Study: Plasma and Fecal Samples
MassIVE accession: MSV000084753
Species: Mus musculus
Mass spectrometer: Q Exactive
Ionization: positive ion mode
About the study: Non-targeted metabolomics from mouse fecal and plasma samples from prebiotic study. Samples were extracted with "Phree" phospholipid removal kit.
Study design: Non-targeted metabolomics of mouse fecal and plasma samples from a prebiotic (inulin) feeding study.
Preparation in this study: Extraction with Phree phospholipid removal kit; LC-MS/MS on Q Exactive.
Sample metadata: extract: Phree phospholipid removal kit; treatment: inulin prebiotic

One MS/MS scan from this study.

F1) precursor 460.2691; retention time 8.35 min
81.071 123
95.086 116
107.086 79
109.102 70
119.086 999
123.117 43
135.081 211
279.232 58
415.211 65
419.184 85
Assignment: Ion formula probably C26H38NO6+.
Peaks:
- m/z 81.071 C6H9+
- m/z 95.086 C7H11+
- m/z 107.086 C8H11+
- m/z 109.102 C8H13+
- m/z 119.086 C9H11+
- m/z 123.117 C9H15+
- m/z 135.081 C9H11O+
- m/z 279.232 C18H31O2+
- m/z 415.211 C24H31O6+ loss of C2H7N
